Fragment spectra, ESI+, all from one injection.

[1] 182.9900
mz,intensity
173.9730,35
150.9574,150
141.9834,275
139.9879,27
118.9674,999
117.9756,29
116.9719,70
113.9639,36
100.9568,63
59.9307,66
Reads as inorganic or metal-containing ion. Elutes at 4.2 min.

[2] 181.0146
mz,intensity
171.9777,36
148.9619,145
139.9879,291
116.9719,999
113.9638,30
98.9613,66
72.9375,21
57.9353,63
Reads as inorganic or metal-containing ion. Elutes at 4.3 min.

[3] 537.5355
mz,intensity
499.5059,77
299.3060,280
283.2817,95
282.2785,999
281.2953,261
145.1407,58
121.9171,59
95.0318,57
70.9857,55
Tentative composition C34H69N2O2+. This spectrum alone may not be enough to confirm it. Elutes at 4.6 min.

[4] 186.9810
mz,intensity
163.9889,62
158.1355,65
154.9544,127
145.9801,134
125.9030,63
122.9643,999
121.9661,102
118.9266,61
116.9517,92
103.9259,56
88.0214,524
Precursor loses CH4O to 154.9544, CH2O2 + H2O to 122.9643. Elutes at 4.6 min.

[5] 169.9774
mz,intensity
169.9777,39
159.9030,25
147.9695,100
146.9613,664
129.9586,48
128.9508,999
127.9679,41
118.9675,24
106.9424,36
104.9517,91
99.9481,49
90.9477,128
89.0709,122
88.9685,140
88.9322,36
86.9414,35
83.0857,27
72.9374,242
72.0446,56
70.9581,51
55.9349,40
Reads as inorganic or metal-containing ion. Elutes at 4.6 min.

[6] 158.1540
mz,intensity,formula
158.1538,999,precursor
147.1670,44,
143.9066,44,
117.9594,261,
104.0102,35,
102.0914,408,C5H12NO+ (loss of C4H8)
95.0956,50,
76.9333,56,
57.0703,85,C4H9+
Tentative composition C9H20NO+. This spectrum alone may not be enough to confirm it. Elutes at 4.6 min.

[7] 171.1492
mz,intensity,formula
171.1492,999,precursor
147.9695,299,
146.0337,28,
130.0620,33,
129.9585,128,
128.9507,28,
125.9608,28,
107.9507,53,
106.9428,65,
99.9482,58,
90.9477,216,
89.1089,25,
89.0710,825,C3H9N2O+ (loss of C6H10)
88.9323,108,
83.0858,175,C6H11+ (loss of C3H8N2O)
82.9709,24,
74.8981,25,
72.9374,469,
72.0447,601,C3H6NO+ (loss of C6H13N)
55.0547,46,C4H7+
Tentative composition C9H19N2O+. This spectrum alone may not be enough to confirm it. Elutes at 4.7 min.
Candidates for C9H18N2O [M+H]+, with the chance of each: 3-Cyclohexyl-1,1-dimethylurea, CN(C)C(=O)NC1CCCCC1: 0.37 | none of these: 0.63

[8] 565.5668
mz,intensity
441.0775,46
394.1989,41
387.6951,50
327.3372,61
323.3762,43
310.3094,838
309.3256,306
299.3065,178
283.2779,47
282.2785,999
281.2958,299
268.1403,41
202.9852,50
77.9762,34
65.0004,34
Tentative composition C36H73N2O2+. This spectrum alone may not be enough to confirm it. Elutes at 4.7 min.

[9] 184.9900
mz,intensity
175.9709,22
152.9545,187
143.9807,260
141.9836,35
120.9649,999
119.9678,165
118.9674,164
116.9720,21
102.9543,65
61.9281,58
Reads as inorganic or metal-containing ion. Elutes at 4.7 min.

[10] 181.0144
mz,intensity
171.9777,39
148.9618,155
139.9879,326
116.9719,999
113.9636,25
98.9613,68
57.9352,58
Reads as inorganic or metal-containing ion. Elutes at 4.8 min.

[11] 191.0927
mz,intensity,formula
191.0933,999,precursor
150.0664,104,C7H8N3O+ (loss of C2H3N)
149.0820,101,C7H9N4+ (loss of C2H2O)
149.0230,65,
Tentative composition C9H11N4O+. This spectrum alone may not be enough to confirm it. Elutes at 4.9 min.

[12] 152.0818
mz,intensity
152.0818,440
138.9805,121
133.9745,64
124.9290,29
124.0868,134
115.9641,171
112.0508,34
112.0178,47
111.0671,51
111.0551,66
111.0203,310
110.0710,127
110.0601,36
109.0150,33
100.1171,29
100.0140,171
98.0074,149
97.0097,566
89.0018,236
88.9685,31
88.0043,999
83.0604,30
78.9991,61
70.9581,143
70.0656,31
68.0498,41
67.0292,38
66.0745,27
Tentative composition C7H10N3O+. Elutes at 5.1 min.

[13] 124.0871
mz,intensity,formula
124.0870,999,precursor
116.9720,6,
107.0604,59,C6H7N2+ (loss of NH3)
97.0759,6,C5H9N2+ (loss of HCN)
84.0558,28,C3H6N3+ (loss of C3H4)
84.0447,77,
83.0605,61,C4H7N2+ (loss of C2H3N)
82.0653,8,C5H8N+ (loss of CH2N2)
Composition C6H10N3+; not identified further. Class: Diazines. Elutes at 5.2 min.

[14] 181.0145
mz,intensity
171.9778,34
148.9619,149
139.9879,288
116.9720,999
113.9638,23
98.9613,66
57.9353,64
Reads as inorganic or metal-containing ion. Elutes at 5.3 min.

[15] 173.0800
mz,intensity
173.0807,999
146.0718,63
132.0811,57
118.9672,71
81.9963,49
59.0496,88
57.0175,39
Composition C7H10N4Na+; not identified further. This ion alone may not settle the call. Elutes at 5.3 min.

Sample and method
Instrument: Q Exactive
Run type: blank
Method: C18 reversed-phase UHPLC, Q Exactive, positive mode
Title: Lab Serum Samples - No Phree Kit 020520
